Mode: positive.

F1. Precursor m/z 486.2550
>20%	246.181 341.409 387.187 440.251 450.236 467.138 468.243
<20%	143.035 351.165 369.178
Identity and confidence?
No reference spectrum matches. Formula: undetermined. Neutral losses: H2O to 468.243. Elutes at 193 s.

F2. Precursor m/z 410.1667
>20%	295.103 [C12H15N4O5+] 341.359 392.156 [C17H22N5O6+]
<20%	143.042 191.780 192.191 235.119 [C11H15N4O2+] 253.127 262.742 335.038
Identity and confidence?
Tentatively Queuosine, N=c1nc(O)c2c(CNC3C=CC(O)C3O)cn(C3OC(CO)C(O)C3O)c2[nH]1 (C17H23N5O7, [M+H]+). Confidence 0.51. Elutes at 87 s.
Chance of each structure for C17H23N5O7 [M+H]+: Queuosine, N=c1nc(O)c2c(CNC3C=CC(O)C3O)cn(C3OC(CO)C(O)C3O)c2[nH]1 0.51; NC1=NC(=O)C2C(CNC3C=CC(O)C3O)=CN(C3OC(CO)C(O)C3O)C2=N1 0.06; something else 0.43

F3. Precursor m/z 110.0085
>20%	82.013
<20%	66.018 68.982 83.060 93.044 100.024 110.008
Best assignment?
Reads as magnesium adduct ion (MgC3H4NO2+). Confidence 0.71. Elutes at 51 s.

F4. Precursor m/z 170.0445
>20%	124.039 [C6H6NO2+] 152.034 [C7H6NO3+]
<20%	53.893 53.899 53.904 53.914 53.925 92.083 95.012 [C5H3O2+] 143.040
What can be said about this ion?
Composition C7H8NO4+; not identified further. A better scan would help confirm this. Confidence 0.97. Elutes at 175 s.
Chance of each structure for C7H7NO4 [M+H]+: 3,5-Dihydroxyanthranilic acid, Nc1c(O)cc(O)cc1C(=O)O 0.13; 4-hydroxy-5-methyl-2-oxo-1H-pyridine-3-carboxylic acid, Cc1c[nH]c(=O)c(C(=O)O)c1O 0.07; 3-hydroxy-6-methyl-1-oxidopyridin-1-ium-2-carboxylic acid, Cc1ccc(O)c(C(=O)O)[n+]1[O-] 0.03; something else 0.77

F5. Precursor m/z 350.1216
>20%	284.091 [C16H14NO4+] 332.112 [C17H18NO6+]
<20%	130.065 [C9H8N+] 170.060 [C11H8NO+] 184.075 [C12H10NO+] 202.086 [C12H12NO2+] 230.080 [C13H12NO3+] 296.092 [C17H14NO4+] 314.102 [C17H16NO5+] 341.410
Annotation?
Best ion formula, uncertain: C17H20NO7+. A better scan would help confirm this. Confidence 0.77. Elutes at 116 s.

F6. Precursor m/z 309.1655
>20%	225.123 [C11H17N2O3+] 240.849 273.145 [C12H21N2O5+] 291.155 [C12H23N2O6+]
<20%	142.086 [C7H12NO2+] 143.032 159.112 [C7H15N2O2+] 164.921 262.752 290.888
Best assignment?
Tentatively fructosyl-lysine, NC(CCCCNCC(=O)C(O)C(O)C(O)CO)C(=O)O (C12H24N2O7, [M+H]+). A better scan would help confirm this. Confidence 0.54. Elutes at 54 s.
Chance of each structure for C12H24N2O7 [M+H]+: fructosyl-lysine, NC(CCCCNCC(=O)C(O)C(O)C(O)CO)C(=O)O 0.54; NC(CCCCNC(C=O)C(O)C(O)C(O)CO)C(=O)O 0.03; NCCCCC(NCC1(O)OCC(O)C(O)C1O)C(=O)O 0.03; something else 0.40

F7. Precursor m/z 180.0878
>20%	110.034 [C4H4N3O+] 135.030 [C5H3N4O+] 137.082 [C6H9N4+] 162.077 [C7H8N5+]
<20%	53.897 53.899 53.923 105.033 153.040 165.064
Annotation?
Tentatively CN(C)c1nc2nc[nH]c2c(=O)[nH]1 (C7H9N5O, [M+H]+). Confidence 0.61. Elutes at 168 s.
Chance of each structure for C7H9N5O [M+H]+: CN(C)c1nc2nc[nH]c2c(=O)[nH]1 0.61; 6-(dimethylamino)-3,7-dihydropurin-2-one, CN(C)c1nc(=O)[nH]c2nc[nH]c12 0.04; something else 0.35

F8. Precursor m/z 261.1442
>20%	86.096 [C5H12N+] 132.101 [C6H14NO2+] 244.117 [C11H18NO5+]
<20%	92.081 92.087 143.037 191.772 192.206 198.112 [C10H16NO3+] 243.133 [C11H19N2O4+]
What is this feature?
Tentatively 2-[[(4S)-4-amino-4-carboxybutanoyl]amino]hexanoic acid, CCCCC(NC(=O)CCC(N)C(=O)O)C(=O)O or a related isomer (C11H20N2O5, [M+H]+). Likely class: Carboxylic acids and derivatives. Confidence 0.53. Elutes at 233 s.

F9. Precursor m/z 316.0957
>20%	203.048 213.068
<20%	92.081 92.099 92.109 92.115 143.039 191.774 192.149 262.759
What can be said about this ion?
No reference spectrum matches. Ranked ion formulas (unconfirmed): C12H18N3O5S+, score 0.20. Elutes at 133 s.

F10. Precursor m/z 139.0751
>20%	68.997 [C3HO2+] 93.069 [C7H9+] 111.007
<20%	53.899 53.908 79.054 [C6H7+] 92.072 97.064 [C6H9O+] 111.044 [C6H7O2+] 121.064 [C8H9O+]
Annotation?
Composition C8H11O2+; not identified further. Confidence 1.00. Elutes at 124 s.

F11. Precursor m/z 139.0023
>20%	68.997 [C3HO2+] 111.007 [C5H3O3+]
<20%	79.054 93.069 97.064 121.064
Identity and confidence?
Best ion formula, uncertain: C6H3O4+. Confidence 0.85. Elutes at 127 s.
Chance of each structure: 3-hydroxy-7-oxabicyclo[4.1.0]hepta-1(6),3-diene-2,5-dione, O=c1cc(O)c(=O)c2oc1=2 as [M+H]+ 0.06; cyclohex-5-ene-1,2,3,4-tetrone, O=c1ccc(=O)c(=O)c1=O as [M+H]+ 0.05; 2,5-Furandicarboxylic acid, O=C(O)c1ccc(C(=O)O)o1 as [M+H-H2O]+ 0.04; something else 0.85

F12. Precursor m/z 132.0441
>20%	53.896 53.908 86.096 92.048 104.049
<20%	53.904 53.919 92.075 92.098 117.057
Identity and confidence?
C8H6NO+; most likely C8H5NO as [M+H]+. No structure assigned. Much of the strong signal is not assigned to this ion. Elutes at 223 s.

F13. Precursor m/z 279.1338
>20%	116.070 [C5H10NO2+] 132.065 [C5H10NO3+] 136.075 [C8H10NO+] 262.107 [C14H16NO4+]
<20%	92.083 92.099 92.123 120.080 [C8H10N+] 147.044 [C9H7O2+] 191.790
Best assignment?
Tentatively tyrosyl-proline, NC(Cc1ccc(O)cc1)C(=O)N1CCCC1C(=O)O or a related isomer (C14H18N2O4, [M+H]+). Confidence 0.64. Elutes at 169 s.
Chance of each structure for C14H18N2O4 [M+H]+: tyrosyl-proline, NC(Cc1ccc(O)cc1)C(=O)N1CCCC1C(=O)O 0.31; something else 0.69

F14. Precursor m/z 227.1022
>20%	116.070 [C5H10NO2+] 209.092 [C10H13N2O3+]
<20%	53.893 53.905 53.916 53.928 70.065 [C4H8N+] 92.100 181.097 [C9H13N2O2+] 191.782
Annotation?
Composition C10H15N2O4+; not identified further. A better scan would help confirm this. Confidence 0.96. Elutes at 143 s.

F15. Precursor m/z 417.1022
>20%	223.060 [C11H11O5+] 241.070 [C11H13O6+] 341.405
<20%	143.037 191.773 192.203 262.762 286.140 307.687 343.196
Best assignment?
Best ion formula, uncertain: C17H21O12+. A better scan would help confirm this. Confidence 0.84. Elutes at 233 s.

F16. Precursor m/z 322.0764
>20%	276.071 [C10H14NO8+] 276.954 286.055 [C11H12NO8+] 304.066 [C11H14NO9+]
<20%	92.090 92.123 143.035 182.080 [C9H12NO3+] 191.770 258.060 [C10H12NO7+]
Identity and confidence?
Best ion formula, uncertain: C11H16NO10+. A better scan would help confirm this. Confidence 0.78. Elutes at 81 s.

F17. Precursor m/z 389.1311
>20%	173.042 [C5H10NaO5+] 316.115 [C15H19NNaO5+]
<20%	143.026 173.062 192.117 192.164 298.105 [C15H17NNaO4+] 341.406 343.195 353.186
Which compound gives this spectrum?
Tentatively Tryptophan 2-C-mannoside, NC(Cc1c(C2OC(CO)C(O)C(O)C2O)[nH]c2ccccc12)C(=O)O (C17H22N2O7, [M+Na]+). This ion alone may not settle the call. Confidence 0.69. Elutes at 117 s.

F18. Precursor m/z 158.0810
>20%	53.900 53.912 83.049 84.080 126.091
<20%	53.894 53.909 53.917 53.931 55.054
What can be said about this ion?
Composition C7H12NO3+; not identified further. Elutes at 237 s.

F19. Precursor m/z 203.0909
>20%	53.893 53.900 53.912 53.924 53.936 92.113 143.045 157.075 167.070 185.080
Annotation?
Best ion formula, uncertain: C9H15O5+. This ion alone may not settle the call. Much of the strong signal is not assigned to this ion. Elutes at 101 s.

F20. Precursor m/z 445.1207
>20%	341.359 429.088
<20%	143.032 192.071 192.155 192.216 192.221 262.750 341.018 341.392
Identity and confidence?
Reads as siloxane background ion. A better scan would help confirm this. Confidence 0.93. Elutes at 137 s.

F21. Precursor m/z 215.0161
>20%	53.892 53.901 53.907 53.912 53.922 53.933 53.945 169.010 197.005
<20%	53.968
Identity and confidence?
Tentatively Citric acid, O=C(O)CC(O)(CC(=O)O)C(=O)O (C6H8O7, [M+Na]+). Much of the strong signal is not assigned to this ion. Elutes at 65 s.

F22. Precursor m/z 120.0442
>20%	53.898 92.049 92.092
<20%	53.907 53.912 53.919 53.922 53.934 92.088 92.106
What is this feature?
Composition C7H6NO+; not identified further. A better scan would help confirm this. Much of the strong signal is not assigned to this ion. Elutes at 201 s.

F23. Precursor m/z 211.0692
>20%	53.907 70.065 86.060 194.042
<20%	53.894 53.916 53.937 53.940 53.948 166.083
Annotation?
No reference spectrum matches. Ranked ion formulas (unconfirmed): C7H12N2NaO4+, score 0.08. Neutral losses: NH3 to 194.042. Elutes at 64 s.

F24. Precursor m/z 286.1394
>20%	240.134 [C11H18N3O3+] 268.129 [C12H18N3O4+]
<20%	70.921 92.102 92.110 92.128 143.046 [C5H7N2O3+] 191.785 192.166 192.203
What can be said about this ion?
C12H20N3O5+; most likely C12H19N3O5 as [M+H]+. No structure assigned. Confidence 0.81. Elutes at 244 s.
Chance of each structure for C12H19N3O5 [M+H]+: Cc1cc(N(CCO)CCO)nc(CC(O)C(=O)O)n1 (in silico) 0.05; CC(CC1(CN2CCOCC2)NC(=O)NC1=O)C(=O)O 0.05; something else 0.90

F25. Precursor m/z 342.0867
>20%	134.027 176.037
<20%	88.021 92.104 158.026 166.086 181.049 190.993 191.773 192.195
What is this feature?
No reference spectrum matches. Formula: undetermined. Elutes at 247 s.

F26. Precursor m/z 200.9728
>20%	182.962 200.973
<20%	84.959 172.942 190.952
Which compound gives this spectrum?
Reads as inorganic or metal-containing ion. Confidence 0.80. Elutes at 52 s.

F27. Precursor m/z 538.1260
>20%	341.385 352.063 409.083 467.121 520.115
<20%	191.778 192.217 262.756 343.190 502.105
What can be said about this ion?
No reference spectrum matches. Formula: undetermined. Neutral losses: H2O to 520.115, 2 H2O to 502.105, C5H7NO3 to 409.083. Elutes at 84 s.

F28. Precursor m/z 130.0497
>20%	84.044 [C4H6NO+]
<20%	53.896 53.901 53.903 53.906 53.917 53.928 53.940 92.112 92.121
Best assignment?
C5H8NO3+; most likely C5H7NO3 as [M+H]+. No structure assigned. Confidence 0.71. Elutes at 172 s.
Chance of each structure for C5H7NO3 [M+H]+: Pyroglutamic acid, O=C1CCC(C(=O)O)N1 0.10; 4-hydroxy-2,3-dihydro-1H-pyrrole-2-carboxylic acid, O=C(O)C1CC(O)=CN1 0.10; something else 0.80

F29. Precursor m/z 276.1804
>20%	85.028 [C4H5O2+] 115.075 [C6H11O2+] 145.049 [C6H9O4+] 217.106 [C10H17O5+]
<20%	92.102 143.046 191.784 192.141 196.097 [C10H14NO3+] 199.096 [C10H15O4+]
Which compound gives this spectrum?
A weak lead: CAR 6:0;O, C13H25NO5, [M+H]+. Confidence 0.57. Elutes at 239 s.

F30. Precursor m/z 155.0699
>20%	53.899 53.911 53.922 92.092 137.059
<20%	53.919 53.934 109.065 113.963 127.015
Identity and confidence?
C8H11O3+; most likely C8H10O3 as [M+H]+. No structure assigned. Much of the strong signal is not assigned to this ion. Elutes at 236 s.

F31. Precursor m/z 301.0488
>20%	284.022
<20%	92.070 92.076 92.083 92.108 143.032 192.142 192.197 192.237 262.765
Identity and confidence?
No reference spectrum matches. Ranked ion formulas (unconfirmed): C11H13N2O6S+, score 0.48. Neutral losses: NH3 to 284.022. Elutes at 177 s.

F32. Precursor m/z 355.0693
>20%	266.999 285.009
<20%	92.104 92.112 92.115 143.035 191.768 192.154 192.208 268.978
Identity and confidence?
Reads as siloxane background ion. A better scan would help confirm this. Confidence 0.93. Elutes at 14 s.

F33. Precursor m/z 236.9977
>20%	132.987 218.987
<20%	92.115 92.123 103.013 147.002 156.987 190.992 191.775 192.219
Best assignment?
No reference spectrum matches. Ranked ion formulas (unconfirmed): C7H10O5PS+, score 0.16; C8H10ClO4S+, score 0.15. Neutral losses: H2O to 218.987. Elutes at 67 s.

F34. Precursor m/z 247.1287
>20%	201.123 [C9H17N2O3+] 229.118 [C10H17N2O4+]
<20%	92.058 92.077 92.090 92.103 92.110 143.034 [C6H7O4+] 192.107 192.197
Best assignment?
C10H19N2O5+; most likely C10H18N2O5 as [M+H]+. No structure assigned. Likely class: Carboxylic acids and derivatives. Confidence 0.81. Elutes at 229 s.
Chance of each structure for C10H18N2O5 [M+H]+: COC1C(=N)CC(O)(CO)CC1NCC(=O)O 0.07; CC(=O)NCCCC(NC(C)C(=O)O)C(=O)O (in silico) 0.03; something else 0.90

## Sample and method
Source: Homo sapiens
Acquired on: LTQ Orbitrap
Sample metadata: time: 24 h; material: urine; method: positive ionization, DDA, LTQ Orbitrap; treatment: blueberry (Vaccinium corymbosum) supplement
Study: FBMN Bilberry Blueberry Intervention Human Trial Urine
